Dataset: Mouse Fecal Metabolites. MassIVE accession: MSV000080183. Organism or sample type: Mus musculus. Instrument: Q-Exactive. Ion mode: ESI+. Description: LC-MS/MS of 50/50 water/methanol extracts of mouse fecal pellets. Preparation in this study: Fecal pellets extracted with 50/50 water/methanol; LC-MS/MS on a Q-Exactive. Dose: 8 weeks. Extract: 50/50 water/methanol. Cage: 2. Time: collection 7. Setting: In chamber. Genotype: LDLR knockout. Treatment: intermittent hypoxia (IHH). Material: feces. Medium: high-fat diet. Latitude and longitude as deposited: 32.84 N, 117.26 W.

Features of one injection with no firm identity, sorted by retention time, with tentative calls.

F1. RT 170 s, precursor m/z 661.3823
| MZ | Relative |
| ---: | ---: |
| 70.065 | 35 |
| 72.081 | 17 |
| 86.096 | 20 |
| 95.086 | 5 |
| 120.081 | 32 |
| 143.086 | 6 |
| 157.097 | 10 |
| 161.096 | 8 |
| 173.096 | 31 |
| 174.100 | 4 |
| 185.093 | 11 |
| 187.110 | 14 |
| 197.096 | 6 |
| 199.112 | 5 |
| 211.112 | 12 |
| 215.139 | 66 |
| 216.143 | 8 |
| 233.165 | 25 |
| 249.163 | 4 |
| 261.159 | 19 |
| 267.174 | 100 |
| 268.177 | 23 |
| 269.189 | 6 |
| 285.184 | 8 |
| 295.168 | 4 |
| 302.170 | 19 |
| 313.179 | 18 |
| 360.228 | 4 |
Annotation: Fragments with one fitting formula: 143.086 C11H11+, 120.081 C8H10N+, 86.096 C5H12N+, 72.081 C4H10N+, 70.065 C4H8N+.

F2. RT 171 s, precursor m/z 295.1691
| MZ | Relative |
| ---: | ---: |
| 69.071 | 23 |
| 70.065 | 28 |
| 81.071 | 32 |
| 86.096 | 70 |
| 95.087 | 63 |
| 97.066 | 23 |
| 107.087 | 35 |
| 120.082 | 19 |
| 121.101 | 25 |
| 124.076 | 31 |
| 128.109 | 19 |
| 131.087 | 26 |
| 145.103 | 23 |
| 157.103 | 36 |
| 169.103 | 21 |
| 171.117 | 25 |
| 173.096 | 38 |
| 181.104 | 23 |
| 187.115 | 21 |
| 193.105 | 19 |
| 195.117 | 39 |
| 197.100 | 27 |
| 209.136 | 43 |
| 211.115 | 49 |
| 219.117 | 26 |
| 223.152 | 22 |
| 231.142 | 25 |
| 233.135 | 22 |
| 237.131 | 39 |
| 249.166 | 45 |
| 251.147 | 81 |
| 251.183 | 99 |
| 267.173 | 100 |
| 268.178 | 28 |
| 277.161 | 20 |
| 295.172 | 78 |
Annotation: Precursor loses CO to 267.173. Fragments with one fitting formula: 171.117 C13H15+, 121.101 C9H13+, 95.087 C7H11+, 86.096 C5H12N+, 81.071 C6H9+, 70.065 C4H8N+, 69.071 C5H9+.

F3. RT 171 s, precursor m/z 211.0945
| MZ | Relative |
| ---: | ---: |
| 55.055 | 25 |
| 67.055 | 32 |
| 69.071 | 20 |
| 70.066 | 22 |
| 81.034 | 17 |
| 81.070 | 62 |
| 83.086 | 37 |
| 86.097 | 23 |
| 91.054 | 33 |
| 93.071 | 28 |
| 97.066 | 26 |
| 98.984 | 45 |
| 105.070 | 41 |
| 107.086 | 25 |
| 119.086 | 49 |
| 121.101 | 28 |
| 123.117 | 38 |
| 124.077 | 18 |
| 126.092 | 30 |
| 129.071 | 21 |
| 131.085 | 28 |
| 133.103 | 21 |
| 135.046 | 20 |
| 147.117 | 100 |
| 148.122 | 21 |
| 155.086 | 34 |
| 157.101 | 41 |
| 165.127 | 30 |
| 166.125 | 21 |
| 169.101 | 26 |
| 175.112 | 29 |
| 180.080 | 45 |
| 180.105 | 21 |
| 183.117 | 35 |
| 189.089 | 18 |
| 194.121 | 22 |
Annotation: Fragments with one fitting formula: 91.054 C7H7+, 83.086 C6H11+, 81.070 C6H9+, 70.066 C4H8N+, 69.071 C5H9+, 67.055 C5H7+, 55.055 C4H7+.

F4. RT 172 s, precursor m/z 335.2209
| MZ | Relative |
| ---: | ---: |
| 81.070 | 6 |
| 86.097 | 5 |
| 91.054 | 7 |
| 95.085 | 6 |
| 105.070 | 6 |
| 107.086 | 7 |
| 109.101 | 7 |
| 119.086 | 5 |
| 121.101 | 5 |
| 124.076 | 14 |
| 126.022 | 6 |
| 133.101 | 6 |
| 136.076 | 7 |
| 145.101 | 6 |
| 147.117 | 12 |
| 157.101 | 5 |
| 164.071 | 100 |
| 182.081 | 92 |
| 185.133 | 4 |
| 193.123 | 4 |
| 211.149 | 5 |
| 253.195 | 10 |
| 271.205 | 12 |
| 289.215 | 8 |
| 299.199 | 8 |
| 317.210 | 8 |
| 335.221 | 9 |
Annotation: Composition C20H31O4+; not identified further. A better scan would help confirm this. Much of the strong signal is not assigned to this ion.

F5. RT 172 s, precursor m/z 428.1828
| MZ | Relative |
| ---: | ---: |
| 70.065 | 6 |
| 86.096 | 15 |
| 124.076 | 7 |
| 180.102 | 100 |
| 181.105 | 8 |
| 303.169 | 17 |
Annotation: Fragments with one fitting formula: 86.096 C5H12N+, 70.065 C4H8N+.

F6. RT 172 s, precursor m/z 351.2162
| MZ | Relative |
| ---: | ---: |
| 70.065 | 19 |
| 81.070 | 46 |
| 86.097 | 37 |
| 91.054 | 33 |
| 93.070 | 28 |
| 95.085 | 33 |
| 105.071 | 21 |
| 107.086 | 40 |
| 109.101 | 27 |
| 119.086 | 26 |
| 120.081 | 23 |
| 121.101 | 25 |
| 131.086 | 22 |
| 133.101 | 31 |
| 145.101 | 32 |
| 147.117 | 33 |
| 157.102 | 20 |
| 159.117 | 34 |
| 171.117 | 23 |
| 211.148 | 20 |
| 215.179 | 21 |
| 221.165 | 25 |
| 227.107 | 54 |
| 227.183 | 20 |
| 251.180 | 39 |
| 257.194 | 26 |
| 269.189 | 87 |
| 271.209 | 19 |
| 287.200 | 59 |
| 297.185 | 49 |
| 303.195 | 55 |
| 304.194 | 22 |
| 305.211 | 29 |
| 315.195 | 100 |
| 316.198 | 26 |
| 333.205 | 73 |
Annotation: Precursor loses H2O to 333.205, 2 H2O to 315.195, 3 H2O to 297.185, CH2O2 + H2O to 287.200. Fragments with one fitting formula: 171.117 C13H15+, 159.117 C12H15+, 157.102 C12H13+, 147.117 C11H15+, 145.101 C11H13+, 133.101 C10H13+, 131.086 C10H11+, 121.101 C9H13+, 120.081 C8H10N+, 119.086 C9H11+, 109.101 C8H13+, 107.086 C8H11+, 105.071 C8H9+, 95.085 C7H11+, 93.070 C7H9+, 91.054 C7H7+, 86.097 C5H12N+, 81.070 C6H9+, 70.065 C4H8N+.

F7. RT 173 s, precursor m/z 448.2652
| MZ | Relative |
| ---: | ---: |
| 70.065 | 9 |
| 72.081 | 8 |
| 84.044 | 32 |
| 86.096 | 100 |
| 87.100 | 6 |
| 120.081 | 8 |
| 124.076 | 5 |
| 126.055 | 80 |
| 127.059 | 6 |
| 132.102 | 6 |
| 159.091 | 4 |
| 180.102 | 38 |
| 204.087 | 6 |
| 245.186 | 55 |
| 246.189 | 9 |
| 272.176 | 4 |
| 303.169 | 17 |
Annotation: Precursor loses C8H13NO5 to 245.186. Fragments with one fitting formula: 120.081 C8H10N+, 86.096 C5H12N+, 84.044 C4H6NO+, 72.081 C4H10N+, 70.065 C4H8N+. Ranked ion formulas (unconfirmed): C20H38N3O8+ (90% of fragment height).

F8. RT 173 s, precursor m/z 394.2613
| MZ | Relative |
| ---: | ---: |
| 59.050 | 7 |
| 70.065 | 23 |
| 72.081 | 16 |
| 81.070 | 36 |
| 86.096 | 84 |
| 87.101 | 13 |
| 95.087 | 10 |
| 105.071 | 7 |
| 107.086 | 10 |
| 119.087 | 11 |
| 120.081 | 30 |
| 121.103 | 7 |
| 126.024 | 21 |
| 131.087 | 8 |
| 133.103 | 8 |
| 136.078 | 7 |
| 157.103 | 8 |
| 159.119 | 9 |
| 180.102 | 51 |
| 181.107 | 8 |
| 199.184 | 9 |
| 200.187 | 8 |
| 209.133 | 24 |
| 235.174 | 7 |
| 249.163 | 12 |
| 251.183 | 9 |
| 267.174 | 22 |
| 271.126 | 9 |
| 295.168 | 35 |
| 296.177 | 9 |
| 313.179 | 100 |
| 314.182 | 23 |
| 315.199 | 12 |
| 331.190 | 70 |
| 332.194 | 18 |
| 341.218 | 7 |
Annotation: Fragments with one fitting formula: 120.081 C8H10N+, 107.086 C8H11+, 105.071 C8H9+, 95.087 C7H11+, 86.096 C5H12N+, 81.070 C6H9+, 72.081 C4H10N+, 70.065 C4H8N+, 59.050 C3H7O+. Ranked ion formulas (unconfirmed): C22H36NO5+ (77% of fragment height).

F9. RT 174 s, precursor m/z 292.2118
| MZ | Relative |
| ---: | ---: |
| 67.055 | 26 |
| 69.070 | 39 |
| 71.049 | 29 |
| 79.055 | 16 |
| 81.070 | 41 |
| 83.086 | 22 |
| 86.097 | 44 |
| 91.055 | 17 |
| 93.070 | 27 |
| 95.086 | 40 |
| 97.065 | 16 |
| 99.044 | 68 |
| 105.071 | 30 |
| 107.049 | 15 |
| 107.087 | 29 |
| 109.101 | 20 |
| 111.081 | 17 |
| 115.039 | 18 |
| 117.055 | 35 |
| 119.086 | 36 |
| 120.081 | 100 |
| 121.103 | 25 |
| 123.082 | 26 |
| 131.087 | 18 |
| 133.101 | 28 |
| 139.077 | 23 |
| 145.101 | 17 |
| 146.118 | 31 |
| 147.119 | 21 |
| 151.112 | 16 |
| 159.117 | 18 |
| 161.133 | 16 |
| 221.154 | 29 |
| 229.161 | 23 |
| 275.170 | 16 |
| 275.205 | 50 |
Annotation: Best ion formula, uncertain: C14H30NO5+. This ion alone may not settle the call.
Peaks: 221.154 = C14H21O2+ (H9NO3 lost); 161.133 = C12H17+; 159.117 = C12H15+; 151.112 = C10H15O+; 146.118 = C7H16NO2+; 145.101 = C11H13+; 133.101 = C10H13+; 120.081 = C8H10N+; 119.086 = C9H11+; 117.055 = C5H9O3+; 115.039 = C5H7O3+; 111.081 = C7H11O+; 109.101 = C8H13+; 107.049 = C7H7O+; 99.044 = C5H7O2+; 97.065 = C6H9O+; 95.086 = C7H11+; 93.070 = C7H9+; 91.055 = C7H7+; 86.097 = C5H12N+; 83.086 = C6H11+; 81.070 = C6H9+; 79.055 = C6H7+; 71.049 = C4H7O+; 69.070 = C5H9+; 67.055 = C5H7+

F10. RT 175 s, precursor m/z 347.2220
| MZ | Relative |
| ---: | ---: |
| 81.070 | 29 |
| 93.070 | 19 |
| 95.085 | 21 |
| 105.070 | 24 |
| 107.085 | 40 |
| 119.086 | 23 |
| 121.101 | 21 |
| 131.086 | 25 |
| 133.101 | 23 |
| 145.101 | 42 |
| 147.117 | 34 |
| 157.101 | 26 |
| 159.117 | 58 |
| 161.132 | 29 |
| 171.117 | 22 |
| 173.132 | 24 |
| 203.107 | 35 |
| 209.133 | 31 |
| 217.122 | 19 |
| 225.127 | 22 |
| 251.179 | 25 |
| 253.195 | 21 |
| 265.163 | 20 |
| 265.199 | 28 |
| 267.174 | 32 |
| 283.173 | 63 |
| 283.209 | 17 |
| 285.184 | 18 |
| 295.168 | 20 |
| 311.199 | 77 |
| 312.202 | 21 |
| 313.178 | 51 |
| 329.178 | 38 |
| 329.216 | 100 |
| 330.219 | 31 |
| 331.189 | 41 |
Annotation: C21H31O4+; most likely C21H30O4 as [M+H]+. No structure assigned.
Peaks: 331.189 = C20H27O4+ (CH4 lost); 313.178 = C20H25O3+ (CH6O lost); 311.199 = C21H27O2+ (2 H2O lost); 295.168 = C20H23O2+ (CH8O2 lost); 285.184 = C19H25O2+ (C2H6O2 lost); 267.174 = C19H23O+ (C2H8O3 lost); 253.195 = C19H25+ (C2H6O4 lost); 251.179 = C19H23+ (C2H8O4 lost); 217.122 = C14H17O2+; 203.107 = C13H15O2+; 173.132 = C13H17+; 171.117 = C13H15+; 161.132 = C12H17+; 159.117 = C12H15+; 157.101 = C12H13+; 147.117 = C11H15+; 145.101 = C11H13+; 133.101 = C10H13+; 131.086 = C10H11+; 121.101 = C9H13+; 119.086 = C9H11+; 107.085 = C8H11+; 105.070 = C8H9+; 95.085 = C7H11+; 93.070 = C7H9+; 81.070 = C6H9+

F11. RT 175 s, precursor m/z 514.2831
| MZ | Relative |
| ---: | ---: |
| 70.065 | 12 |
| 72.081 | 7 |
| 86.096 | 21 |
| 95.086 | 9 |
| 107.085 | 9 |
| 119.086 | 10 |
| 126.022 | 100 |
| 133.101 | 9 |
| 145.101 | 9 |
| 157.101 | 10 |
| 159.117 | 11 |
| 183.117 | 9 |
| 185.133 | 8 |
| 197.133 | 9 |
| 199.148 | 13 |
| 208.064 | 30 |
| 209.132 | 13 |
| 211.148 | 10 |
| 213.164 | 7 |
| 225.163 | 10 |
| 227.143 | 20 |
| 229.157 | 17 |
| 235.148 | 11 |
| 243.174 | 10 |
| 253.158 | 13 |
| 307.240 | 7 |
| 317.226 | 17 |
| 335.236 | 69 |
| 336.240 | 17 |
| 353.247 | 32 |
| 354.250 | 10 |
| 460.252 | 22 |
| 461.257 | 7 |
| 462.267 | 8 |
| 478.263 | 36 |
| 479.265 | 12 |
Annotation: [M+H]+ of C26H43NO7S; best candidate, uncertain: 7-oxo-taurodeoxycholate, CC(CCC(=O)NCCS(=O)(=O)O)C1CCC2C3C(=O)CC4CC(O)CCC4(C)C3CC(O)C12C. Class: Steroids and steroid derivatives.
Chance of each structure for C26H43NO7S [M+H]+: 7-oxo-taurodeoxycholate, CC(CCC(=O)NCCS(=O)(=O)O)C1CCC2C3C(=O)CC4CC(O)CCC4(C)C3CC(O)C12C (53%); other (47%)
Peaks: 478.263 = C26H40NO5S+ (2 H2O lost); 460.252 = C26H38NO4S+ (3 H2O lost); 353.247 = C24H33O2+; 335.236 = C24H31O+; 317.226 = C24H29+; 307.240 = C23H31+; 253.158 = C18H21O+; 243.174 = C17H23O+; 235.148 = C18H19+; 227.143 = C16H19O+; 225.163 = C17H21+; 213.164 = C16H21+; 211.148 = C16H19+; 209.132 = C16H17+; 208.064 = C7H14NO4S+; 199.148 = C15H19+; 197.133 = C15H17+; 185.133 = C14H17+; 183.117 = C14H15+; 159.117 = C12H15+; 157.101 = C12H13+; 145.101 = C11H13+; 133.101 = C10H13+; 126.022 = C2H8NO3S+; 119.086 = C9H11+; 107.085 = C8H11+; 95.086 = C7H11+; 86.096 = C5H12N+; 72.081 = C4H10N+; 70.065 = C4H8N+

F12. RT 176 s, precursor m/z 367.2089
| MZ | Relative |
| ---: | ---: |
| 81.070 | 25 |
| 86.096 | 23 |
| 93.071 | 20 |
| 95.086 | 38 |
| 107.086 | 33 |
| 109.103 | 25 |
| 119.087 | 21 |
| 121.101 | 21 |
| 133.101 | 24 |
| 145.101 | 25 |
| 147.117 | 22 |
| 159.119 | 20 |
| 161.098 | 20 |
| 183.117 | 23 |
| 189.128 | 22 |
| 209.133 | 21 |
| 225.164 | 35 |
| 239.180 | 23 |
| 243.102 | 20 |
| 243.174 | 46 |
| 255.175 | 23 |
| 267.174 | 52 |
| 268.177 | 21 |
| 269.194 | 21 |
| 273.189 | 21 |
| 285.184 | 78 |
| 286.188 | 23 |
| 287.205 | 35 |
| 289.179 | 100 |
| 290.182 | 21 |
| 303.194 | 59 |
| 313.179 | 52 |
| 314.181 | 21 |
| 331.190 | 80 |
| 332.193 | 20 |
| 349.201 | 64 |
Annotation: Precursor loses 2 H2O to 331.190, CH2O2 + H2O to 303.194. Fragments with one fitting formula: 147.117 C11H15+, 145.101 C11H13+, 133.101 C10H13+, 121.101 C9H13+, 107.086 C8H11+, 95.086 C7H11+, 93.071 C7H9+, 86.096 C5H12N+, 81.070 C6H9+.

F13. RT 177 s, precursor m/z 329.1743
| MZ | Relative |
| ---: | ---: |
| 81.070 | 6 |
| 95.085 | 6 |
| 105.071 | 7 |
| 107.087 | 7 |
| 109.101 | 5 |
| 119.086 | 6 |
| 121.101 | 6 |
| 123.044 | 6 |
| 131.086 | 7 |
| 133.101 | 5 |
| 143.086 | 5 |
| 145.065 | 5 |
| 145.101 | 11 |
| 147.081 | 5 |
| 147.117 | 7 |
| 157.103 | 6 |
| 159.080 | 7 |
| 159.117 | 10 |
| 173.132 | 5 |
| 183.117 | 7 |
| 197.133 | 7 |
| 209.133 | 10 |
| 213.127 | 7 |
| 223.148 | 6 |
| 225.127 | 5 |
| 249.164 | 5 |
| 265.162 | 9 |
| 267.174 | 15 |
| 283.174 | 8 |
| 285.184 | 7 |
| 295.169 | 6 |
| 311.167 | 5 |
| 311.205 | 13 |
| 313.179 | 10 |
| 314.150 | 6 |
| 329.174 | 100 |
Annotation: Best ion formula, uncertain: C20H25O4+. A better scan would help confirm this.
Peaks: 329.174 = C20H25O4+ (precursor); 314.150 = C19H22O4+•; 285.184 = C19H25O2+ (CO2 lost); 267.174 = C19H23O+ (CH2O3 lost); 249.164 = C19H21+ (CH4O4 lost); 225.127 = C16H17O+; 223.148 = C17H19+; 213.127 = C15H17O+; 209.133 = C16H17+; 197.133 = C15H17+; 183.117 = C14H15+; 173.132 = C13H17+; 159.117 = C12H15+; 159.080 = C11H11O+; 147.117 = C11H15+; 147.081 = C10H11O+; 145.101 = C11H13+; 145.065 = C10H9O+; 143.086 = C11H11+; 133.101 = C10H13+; 131.086 = C10H11+; 123.044 = C7H7O2+; 121.101 = C9H13+; 119.086 = C9H11+; 109.101 = C8H13+; 107.087 = C8H11+; 95.085 = C7H11+; 81.070 = C6H9+

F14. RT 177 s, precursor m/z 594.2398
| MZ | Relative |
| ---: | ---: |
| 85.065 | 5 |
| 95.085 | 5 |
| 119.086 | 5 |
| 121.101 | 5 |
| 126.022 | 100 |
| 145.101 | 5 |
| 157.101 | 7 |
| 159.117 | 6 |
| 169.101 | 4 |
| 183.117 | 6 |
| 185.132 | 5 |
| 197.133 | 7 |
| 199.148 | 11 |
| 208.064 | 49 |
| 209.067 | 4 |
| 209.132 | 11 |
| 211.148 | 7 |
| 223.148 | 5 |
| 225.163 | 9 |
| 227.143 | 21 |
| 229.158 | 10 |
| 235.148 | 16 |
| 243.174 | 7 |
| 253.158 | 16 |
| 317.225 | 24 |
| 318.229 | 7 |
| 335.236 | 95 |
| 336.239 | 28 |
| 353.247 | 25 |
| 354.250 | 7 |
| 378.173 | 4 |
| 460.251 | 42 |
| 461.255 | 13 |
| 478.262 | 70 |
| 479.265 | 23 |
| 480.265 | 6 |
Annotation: C26H44NO10S2+; most likely C26H43NO10S2 as [M+H]+. No structure assigned.
Peaks: 478.262 = C22H40NO10+; 460.251 = C22H38NO9+; 378.173 = C20H28NO4S+; 353.247 = C24H33O2+; 335.236 = C24H31O+; 317.225 = C24H29+; 253.158 = C18H21O+; 243.174 = C17H23O+; 235.148 = C18H19+; 229.158 = C16H21O+; 227.143 = C16H19O+; 225.163 = C17H21+; 223.148 = C17H19+; 211.148 = C16H19+; 209.132 = C16H17+; 208.064 = C7H14NO4S+; 199.148 = C15H19+; 197.133 = C15H17+; 185.132 = C14H17+; 183.117 = C14H15+; 169.101 = C13H13+; 159.117 = C12H15+; 157.101 = C12H13+; 145.101 = C11H13+; 126.022 = C2H8NO3S+; 121.101 = C9H13+; 119.086 = C9H11+; 95.085 = C7H11+; 85.065 = C5H9O+

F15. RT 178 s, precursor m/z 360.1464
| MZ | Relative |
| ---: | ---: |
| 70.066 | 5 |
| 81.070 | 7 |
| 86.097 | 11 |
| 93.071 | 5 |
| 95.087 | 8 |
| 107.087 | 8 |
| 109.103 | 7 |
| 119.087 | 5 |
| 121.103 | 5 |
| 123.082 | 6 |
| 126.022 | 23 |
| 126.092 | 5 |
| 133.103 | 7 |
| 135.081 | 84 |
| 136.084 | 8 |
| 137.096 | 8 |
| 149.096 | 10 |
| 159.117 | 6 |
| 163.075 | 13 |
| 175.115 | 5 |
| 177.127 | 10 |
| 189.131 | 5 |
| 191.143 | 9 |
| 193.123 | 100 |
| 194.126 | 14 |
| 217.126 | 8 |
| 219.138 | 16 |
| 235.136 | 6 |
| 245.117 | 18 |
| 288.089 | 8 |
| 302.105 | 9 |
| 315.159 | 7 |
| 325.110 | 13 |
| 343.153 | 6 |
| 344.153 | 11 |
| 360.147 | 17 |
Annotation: C16H26NO6S+; most likely C16H25NO6S as [M+H]+. No structure assigned. A better scan would help confirm this.
Chance of each structure for C16H25NO6S [M+H]+: COc1cc(CCCCCCC(=O)NCCS(=O)(=O)O)ccc1O (in silico) (14%); other (86%)
Peaks: 360.147 = C16H26NO6S+ (precursor); 325.110 = C16H21O5S+ (H2O + NH3 lost); 302.105 = C13H20NO5S+ (C3H6O lost); 288.089 = C12H18NO5S+ (C4H8O lost); 245.117 = C15H17O3+; 235.136 = C11H23O3S+; 219.138 = C14H19O2+; 217.126 = C11H21O2S+; 193.123 = C12H17O2+; 191.143 = C13H19O+; 189.131 = C10H21OS+; 177.127 = C12H17O+; 175.115 = C9H19OS+; 163.075 = C10H11O2+; 159.117 = C12H15+; 149.096 = C10H13O+; 137.096 = C9H13O+; 135.081 = C9H11O+; 126.092 = C7H12NO+; 126.022 = C2H8NO3S+; 95.087 = C7H11+; 93.071 = C7H9+; 86.097 = C5H12N+; 81.070 = C6H9+; 70.066 = C4H8N+

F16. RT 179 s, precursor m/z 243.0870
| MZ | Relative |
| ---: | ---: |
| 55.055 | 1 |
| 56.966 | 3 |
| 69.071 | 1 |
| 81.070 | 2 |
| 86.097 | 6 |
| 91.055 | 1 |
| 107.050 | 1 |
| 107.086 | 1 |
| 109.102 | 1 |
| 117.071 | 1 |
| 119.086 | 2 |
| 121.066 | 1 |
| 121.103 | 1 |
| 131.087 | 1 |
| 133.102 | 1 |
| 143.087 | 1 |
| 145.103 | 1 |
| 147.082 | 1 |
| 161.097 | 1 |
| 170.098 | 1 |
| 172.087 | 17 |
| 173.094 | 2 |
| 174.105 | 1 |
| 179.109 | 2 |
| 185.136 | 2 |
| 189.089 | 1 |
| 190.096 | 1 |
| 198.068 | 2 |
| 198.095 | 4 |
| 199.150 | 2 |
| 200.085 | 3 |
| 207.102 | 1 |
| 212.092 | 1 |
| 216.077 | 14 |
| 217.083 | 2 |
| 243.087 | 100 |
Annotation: [M+H]+ of C12H10N4O2; best candidate, uncertain: lumichrome, Cc1cc2nc3[nH]c(=O)[nH]c(=O)c3nc2cc1C.
Chance of each structure for C12H10N4O2 [M+H]+: lumichrome, Cc1cc2nc3[nH]c(=O)[nH]c(=O)c3nc2cc1C (58%); 6,9-dimethyl-1H-benzo[g]pteridine-2,4-dione, Cc1ccc(C)c2nc3c(=O)[nH]c(=O)[nH]c3nc12 (6%); Cc1cc2nc3[nH]c(=O)c(=O)[nH]c3nc2cc1C (4%); other (32%)
Peaks: 243.087 = C12H11N4O2+ (precursor); 216.077 = C11H10N3O2+ (HCN lost); 173.094 = C10H11N3+•; 172.087 = C10H10N3+ (C2HNO2 lost); 119.086 = C9H11+; 117.071 = C9H9+; 107.050 = C7H7O+; 91.055 = C7H7+; 55.055 = C4H7+
